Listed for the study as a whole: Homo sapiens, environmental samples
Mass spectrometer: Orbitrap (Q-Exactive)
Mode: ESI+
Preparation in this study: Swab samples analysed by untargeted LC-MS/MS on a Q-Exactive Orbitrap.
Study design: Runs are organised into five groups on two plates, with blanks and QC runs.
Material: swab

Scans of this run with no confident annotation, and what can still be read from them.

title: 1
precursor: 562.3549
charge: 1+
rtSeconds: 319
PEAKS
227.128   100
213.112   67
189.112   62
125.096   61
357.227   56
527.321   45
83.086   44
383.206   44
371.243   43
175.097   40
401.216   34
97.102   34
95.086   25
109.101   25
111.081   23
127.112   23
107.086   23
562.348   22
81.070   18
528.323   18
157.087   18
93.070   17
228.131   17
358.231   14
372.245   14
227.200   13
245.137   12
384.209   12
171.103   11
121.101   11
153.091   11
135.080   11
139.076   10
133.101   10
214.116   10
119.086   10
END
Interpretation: Best ion formula, uncertain: C28H52NO10+.
Peak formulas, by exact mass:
527.321 C28H47O9+ (loss of H2O + NH3)
401.216 C20H33O8+
371.243 C20H35O6+
357.227 C19H33O6+
227.128 C12H19O4+
213.112 C11H17O4+
189.112 C9H17O4+
175.097 C8H15O4+
153.091 C9H13O2+
139.076 C8H11O2+
133.101 C10H13+
127.112 C8H15O+
119.086 C9H11+
111.081 C7H11O+
109.101 C8H13+
107.086 C8H11+
97.102 C7H13+
95.086 C7H11+
93.070 C7H9+
83.086 C6H11+
81.070 C6H9+

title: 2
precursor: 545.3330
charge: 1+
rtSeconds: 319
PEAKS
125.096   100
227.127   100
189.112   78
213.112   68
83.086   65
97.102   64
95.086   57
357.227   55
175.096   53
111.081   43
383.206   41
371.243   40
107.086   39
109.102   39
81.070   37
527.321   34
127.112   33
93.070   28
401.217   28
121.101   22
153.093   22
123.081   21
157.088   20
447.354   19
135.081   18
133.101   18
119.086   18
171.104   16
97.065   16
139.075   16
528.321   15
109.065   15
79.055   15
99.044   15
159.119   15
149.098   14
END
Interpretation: Best ion formula, uncertain: C28H49O10+.
Peak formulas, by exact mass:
527.321 C28H47O9+ (loss of H2O)
401.217 C20H33O8+
383.206 C20H31O7+
371.243 C20H35O6+
357.227 C19H33O6+
227.127 C12H19O4+
213.112 C11H17O4+
189.112 C9H17O4+
175.096 C8H15O4+
139.075 C8H11O2+
133.101 C10H13+
127.112 C8H15O+
119.086 C9H11+
111.081 C7H11O+
109.102 C8H13+
109.065 C7H9O+
107.086 C8H11+
99.044 C5H7O2+
97.102 C7H13+
97.065 C6H9O+
95.086 C7H11+
93.070 C7H9+
83.086 C6H11+
81.070 C6H9+
79.055 C6H7+

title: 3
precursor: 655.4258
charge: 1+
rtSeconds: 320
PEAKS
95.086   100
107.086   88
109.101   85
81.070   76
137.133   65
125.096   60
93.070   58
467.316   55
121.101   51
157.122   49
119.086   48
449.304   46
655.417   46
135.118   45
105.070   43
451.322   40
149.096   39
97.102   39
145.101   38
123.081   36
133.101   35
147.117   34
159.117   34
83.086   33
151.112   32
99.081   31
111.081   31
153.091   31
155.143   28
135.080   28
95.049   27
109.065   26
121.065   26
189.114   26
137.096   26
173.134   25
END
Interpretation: Fragments with one fitting formula: 159.117 C12H15+, 147.117 C11H15+, 145.101 C11H13+, 137.133 C10H17+, 133.101 C10H13+, 121.065 C8H9O+, 119.086 C9H11+, 111.081 C7H11O+, 109.101 C8H13+, 109.065 C7H9O+, 107.086 C8H11+, 105.070 C8H9+, 99.081 C6H11O+, 97.102 C7H13+, 95.086 C7H11+, 95.049 C6H7O+, 93.070 C7H9+, 83.086 C6H11+, 81.070 C6H9+. Tentative formulas, best first: C33H59N4O9+, score 0.11.

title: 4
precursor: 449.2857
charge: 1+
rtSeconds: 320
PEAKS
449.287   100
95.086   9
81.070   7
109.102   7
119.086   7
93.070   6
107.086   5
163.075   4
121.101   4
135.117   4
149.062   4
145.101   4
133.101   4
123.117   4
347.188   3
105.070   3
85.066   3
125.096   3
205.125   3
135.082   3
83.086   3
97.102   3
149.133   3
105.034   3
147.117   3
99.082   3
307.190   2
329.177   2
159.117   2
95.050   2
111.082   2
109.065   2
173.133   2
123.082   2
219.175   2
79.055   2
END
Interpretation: [M+Na]+ of C24H42O6; best candidate, uncertain: CC(C)(C)CC(C)(C)c1ccc(OCCOCCOCCOCCOCCO)cc1. Another ion of the same compound would help confirm this. Confidence 0.51.
Peak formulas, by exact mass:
449.287 precursor
307.190 C18H27O4+
219.175 C15H23O+
173.133 C13H17+
163.075 C10H11O2+
159.117 C12H15+
149.133 C11H17+
147.117 C11H15+
145.101 C11H13+
135.117 C10H15+
133.101 C10H13+
123.117 C9H15+
119.086 C9H11+
109.102 C8H13+
109.065 C7H9O+
107.086 C8H11+
105.070 C8H9+
105.034 C7H5O+
97.102 C7H13+
95.086 C7H11+
95.050 C6H7O+
93.070 C7H9+
83.086 C6H11+
81.070 C6H9+
79.055 C6H7+

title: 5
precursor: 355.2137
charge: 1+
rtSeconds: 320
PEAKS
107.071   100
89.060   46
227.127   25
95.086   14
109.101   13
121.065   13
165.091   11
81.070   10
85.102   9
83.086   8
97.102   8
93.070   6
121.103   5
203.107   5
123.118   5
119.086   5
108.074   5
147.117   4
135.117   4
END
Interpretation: [M+H]+ of C16H34O6S; a weak lead is 2-(2-dodecoxyethoxy)ethyl hydrogen sulfate, CCCCCCCCCCCCOCCOCCOS(=O)(=O)O or something close to it. Confidence 0.53.
Peak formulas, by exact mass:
165.091 C10H13O2+
147.117 C11H15+
135.117 C10H15+
121.065 C8H9O+
119.086 C9H11+
109.101 C8H13+
107.071 C4H11O3+
97.102 C7H13+
95.086 C7H11+
93.070 C7H9+
89.060 C4H9O2+
85.102 C6H13+
83.086 C6H11+
81.070 C6H9+
Possible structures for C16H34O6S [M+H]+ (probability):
2-(2-dodecoxyethoxy)ethyl hydrogen sulfate, CCCCCCCCCCCCOCCOCCOS(=O)(=O)O 0.53
none of these 0.47

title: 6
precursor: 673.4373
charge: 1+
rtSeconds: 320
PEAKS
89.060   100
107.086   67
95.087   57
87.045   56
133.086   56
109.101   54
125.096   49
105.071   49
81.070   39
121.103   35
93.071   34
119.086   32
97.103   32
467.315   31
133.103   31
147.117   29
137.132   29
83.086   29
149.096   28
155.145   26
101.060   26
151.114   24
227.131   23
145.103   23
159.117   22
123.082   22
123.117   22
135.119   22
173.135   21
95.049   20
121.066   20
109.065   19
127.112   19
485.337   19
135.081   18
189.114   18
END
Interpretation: Fragments with one fitting formula: 159.117 C12H15+, 147.117 C11H15+, 137.132 C10H17+, 127.112 C8H15O+, 123.117 C9H15+, 119.086 C9H11+, 109.101 C8H13+, 109.065 C7H9O+, 107.086 C8H11+, 101.060 C5H9O2+, 95.049 C6H7O+, 89.060 C4H9O2+, 87.045 C4H7O2+, 83.086 C6H11+, 81.070 C6H9+. Commonly read as 89.060 (polyethylene glycol unit), though other structures fit.

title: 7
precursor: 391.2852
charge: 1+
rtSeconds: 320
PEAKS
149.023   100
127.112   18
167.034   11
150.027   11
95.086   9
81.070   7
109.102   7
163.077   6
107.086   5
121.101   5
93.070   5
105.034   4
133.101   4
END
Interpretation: Ion C24H39O4+, likely [M+H]+ of C24H38O4; structure open. Confidence 0.84.
Peak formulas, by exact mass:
167.034 C8H7O4+
149.023 C8H5O3+
133.101 C10H13+
127.112 C8H15O+
109.102 C8H13+
107.086 C8H11+
105.034 C7H5O+
95.086 C7H11+
93.070 C7H9+
81.070 C6H9+

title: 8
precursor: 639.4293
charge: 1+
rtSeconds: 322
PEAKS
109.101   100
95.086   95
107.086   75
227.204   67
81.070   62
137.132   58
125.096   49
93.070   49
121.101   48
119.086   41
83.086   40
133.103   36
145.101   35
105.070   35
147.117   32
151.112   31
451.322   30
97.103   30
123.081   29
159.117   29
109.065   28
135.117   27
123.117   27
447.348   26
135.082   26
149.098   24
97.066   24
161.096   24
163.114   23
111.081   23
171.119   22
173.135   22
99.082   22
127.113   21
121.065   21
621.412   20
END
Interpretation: Fragments with one fitting formula: 159.117 C12H15+, 151.112 C10H15O+, 147.117 C11H15+, 145.101 C11H13+, 137.132 C10H17+, 135.117 C10H15+, 123.117 C9H15+, 121.065 C8H9O+, 119.086 C9H11+, 111.081 C7H11O+, 109.101 C8H13+, 109.065 C7H9O+, 107.086 C8H11+, 105.070 C8H9+, 95.086 C7H11+, 93.070 C7H9+, 83.086 C6H11+, 81.070 C6H9+.

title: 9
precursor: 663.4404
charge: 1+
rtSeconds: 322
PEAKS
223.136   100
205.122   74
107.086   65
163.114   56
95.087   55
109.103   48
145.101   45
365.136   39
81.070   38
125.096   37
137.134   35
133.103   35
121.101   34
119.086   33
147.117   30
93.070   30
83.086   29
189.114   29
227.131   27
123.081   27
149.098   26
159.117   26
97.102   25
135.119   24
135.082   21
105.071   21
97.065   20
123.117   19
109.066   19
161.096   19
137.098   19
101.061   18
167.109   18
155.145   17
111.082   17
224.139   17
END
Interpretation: Fragments with one fitting formula: 159.117 C12H15+, 147.117 C11H15+, 145.101 C11H13+, 123.117 C9H15+, 119.086 C9H11+, 109.066 C7H9O+, 107.086 C8H11+, 97.102 C7H13+, 97.065 C6H9O+, 93.070 C7H9+, 83.086 C6H11+, 81.070 C6H9+.

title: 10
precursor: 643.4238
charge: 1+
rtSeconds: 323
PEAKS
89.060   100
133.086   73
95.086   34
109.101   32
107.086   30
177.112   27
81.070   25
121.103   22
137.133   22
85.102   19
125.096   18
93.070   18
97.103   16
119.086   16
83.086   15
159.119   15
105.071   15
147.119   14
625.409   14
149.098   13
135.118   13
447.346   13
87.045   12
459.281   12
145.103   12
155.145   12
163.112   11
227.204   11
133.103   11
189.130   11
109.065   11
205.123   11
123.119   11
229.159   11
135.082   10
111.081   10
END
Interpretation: Fragments with one fitting formula: 137.133 C10H17+, 133.086 C6H13O3+, 119.086 C9H11+, 111.081 C7H11O+, 109.101 C8H13+, 109.065 C7H9O+, 107.086 C8H11+, 95.086 C7H11+, 93.070 C7H9+, 89.060 C4H9O2+, 87.045 C4H7O2+, 85.102 C6H13+, 83.086 C6H11+, 81.070 C6H9+. Commonly read as 133.086 (polyethylene glycol unit), 89.060 (polyethylene glycol unit), though other structures fit.

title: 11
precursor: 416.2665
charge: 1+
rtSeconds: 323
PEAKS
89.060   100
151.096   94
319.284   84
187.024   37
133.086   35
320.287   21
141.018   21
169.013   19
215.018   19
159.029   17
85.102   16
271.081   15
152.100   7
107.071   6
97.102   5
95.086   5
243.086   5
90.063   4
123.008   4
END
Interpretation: [M+NH4]+ of C18H38O7S; a weak lead is 2-[2-(2-dodecoxyethoxy)ethoxy]ethyl hydrogen sulfate, CCCCCCCCCCCCOCCOCCOCCOS(=O)(=O)O or something close to it. Confidence 0.60.
Peak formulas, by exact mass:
319.284 C18H39O4+ (loss of H3NO3S)
159.029 C6H7O5+
151.096 C6H15O4+
141.018 C6H5O4+
133.086 C6H13O3+
107.071 C4H11O3+
97.102 C7H13+
95.086 C7H11+
89.060 C4H9O2+
85.102 C6H13+
Possible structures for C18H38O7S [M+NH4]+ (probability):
2-[2-(2-dodecoxyethoxy)ethoxy]ethyl hydrogen sulfate, CCCCCCCCCCCCOCCOCCOCCOS(=O)(=O)O 0.60
none of these 0.40

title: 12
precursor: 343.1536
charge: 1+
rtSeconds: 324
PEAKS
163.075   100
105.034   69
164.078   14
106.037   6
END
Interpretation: [M+H]+ of C20H22O5; best candidate, uncertain: Di(propylene glycol) dibenzoate, CC(COCC(C)OC(=O)c1ccccc1)OC(=O)c1ccccc1. Confidence 0.61.
Peak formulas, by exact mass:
163.075 C10H11O2+
105.034 C7H5O+
Possible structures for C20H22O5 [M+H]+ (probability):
Di(propylene glycol) dibenzoate, CC(COCC(C)OC(=O)c1ccccc1)OC(=O)c1ccccc1 0.61
2-(2-benzoyloxypropoxy)propyl benzoate, CC(COC(=O)c1ccccc1)OCC(C)OC(=O)c1ccccc1 0.11
3-(3-benzoyloxypropoxy)propyl benzoate, O=C(OCCCOCCCOC(=O)c1ccccc1)c1ccccc1 0.10
2-(1-benzoyloxypropan-2-yloxy)propyl benzoate, CC(COC(=O)c1ccccc1)OC(C)COC(=O)c1ccccc1 0.09
none of these 0.09

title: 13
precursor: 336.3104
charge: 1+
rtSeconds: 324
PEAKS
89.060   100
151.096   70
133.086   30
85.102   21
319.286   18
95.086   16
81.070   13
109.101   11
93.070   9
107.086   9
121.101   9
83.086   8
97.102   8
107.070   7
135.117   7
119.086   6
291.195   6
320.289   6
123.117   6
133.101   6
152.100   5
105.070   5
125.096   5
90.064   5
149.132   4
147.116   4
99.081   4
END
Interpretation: [M+NH4]+ of C18H38O4; probably Triethylene Glycol Monododecyl Ether, CCCCCCCCCCCCOCCOCCOCCO or a near isomer. Confidence 0.76.
Peak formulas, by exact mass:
319.286 C18H39O4+ (loss of NH3)
151.096 C6H15O4+
149.132 C11H17+
147.116 C11H15+
135.117 C10H15+
133.101 C10H13+
123.117 C9H15+
119.086 C9H11+
109.101 C8H13+
107.086 C8H11+
107.070 C4H11O3+
105.070 C8H9+
99.081 C6H11O+
97.102 C7H13+
95.086 C7H11+
93.070 C7H9+
85.102 C6H13+
83.086 C6H11+
81.070 C6H9+
Possible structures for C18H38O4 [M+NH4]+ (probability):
Triethylene Glycol Monododecyl Ether, CCCCCCCCCCCCOCCOCCOCCO 0.76
2-[2-[2-(3-methylundecoxy)ethoxy]ethoxy]ethanol, CCCCCCCCC(C)CCOCCOCCOCCO 0.03
none of these 0.21

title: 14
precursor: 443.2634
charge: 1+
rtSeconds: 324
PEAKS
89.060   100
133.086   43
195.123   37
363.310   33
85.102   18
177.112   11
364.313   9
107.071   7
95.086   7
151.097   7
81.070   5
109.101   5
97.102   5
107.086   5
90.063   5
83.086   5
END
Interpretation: Tentative formulas, best first: C23H39O8+, score 0.67. Assuming C23H39O8+: fragment formulas: 195.123 C8H19O5+, 177.112 C8H17O4+, 151.097 C6H15O4+, 133.086 C6H13O3+, 109.101 C8H13+, 107.086 C8H11+, 107.071 C4H11O3+, 97.102 C7H13+, 95.086 C7H11+, 89.060 C4H9O2+, 85.102 C6H13+, 83.086 C6H11+, 81.070 C6H9+.

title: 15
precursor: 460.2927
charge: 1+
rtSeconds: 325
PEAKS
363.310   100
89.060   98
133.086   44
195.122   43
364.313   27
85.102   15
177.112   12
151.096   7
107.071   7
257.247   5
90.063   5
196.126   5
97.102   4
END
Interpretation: Ion C20H46NO8S+, likely [M+NH4]+ of C20H42O8S; structure open. This scan alone may not settle the call. Confidence 0.80.
Peak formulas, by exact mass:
363.310 C20H43O5+ (loss of H3NO3S)
257.247 C16H33O2+
195.122 C8H19O5+
177.112 C8H17O4+
151.096 C6H15O4+
133.086 C6H13O3+
107.071 C4H11O3+
97.102 C7H13+
89.060 C4H9O2+
85.102 C6H13+
Possible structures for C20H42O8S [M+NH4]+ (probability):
CCCCCCCCCCCCOCCOCCOCCOCCOS(=O)(=O)O 0.39
none of these 0.61

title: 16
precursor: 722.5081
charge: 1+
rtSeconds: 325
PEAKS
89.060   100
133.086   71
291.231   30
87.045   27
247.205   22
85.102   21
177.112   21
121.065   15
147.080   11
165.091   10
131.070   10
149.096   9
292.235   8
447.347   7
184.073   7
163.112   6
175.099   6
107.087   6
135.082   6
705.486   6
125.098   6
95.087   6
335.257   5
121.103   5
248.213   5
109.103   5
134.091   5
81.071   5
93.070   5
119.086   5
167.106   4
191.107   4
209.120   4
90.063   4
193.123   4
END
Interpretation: [M+NH4]+ of C37H68O12; a weak lead is CCCCCCCCCc1ccc(OCCOCCOCCOCCOCCOCCOCCOCCOCCOCCOCCO)cc1 or something close to it. Class: Phenol ethers. Confidence 0.52.
Peak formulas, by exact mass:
291.231 C19H31O2+
247.205 C17H27O+
193.123 C12H17O2+
191.107 C12H15O2+
177.112 C8H17O4+
167.106 C10H15O2+
165.091 C10H13O2+
163.112 C11H15O+
149.096 C10H13O+
147.080 C10H11O+
133.086 C6H13O3+
131.070 C6H11O3+
121.065 C8H9O+
119.086 C9H11+
93.070 C7H9+
89.060 C4H9O2+
87.045 C4H7O2+
85.102 C6H13+
Possible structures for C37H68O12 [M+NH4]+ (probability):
CCCCCCCCCc1ccc(OCCOCCOCCOCCOCCOCCOCCOCCOCCOCCOCCO)cc1 0.34
CCCCCCC(C)(C)c1ccc(OCCOCCOCCOCCOCCOCCOCCOCCOCCOCCOCCO)cc1 0.09
CCC(C)CCC(CC)c1ccc(OCCOCCOCCOCCOCCOCCOCCOCCOCCOCCOCCO)cc1 0.04
none of these 0.53
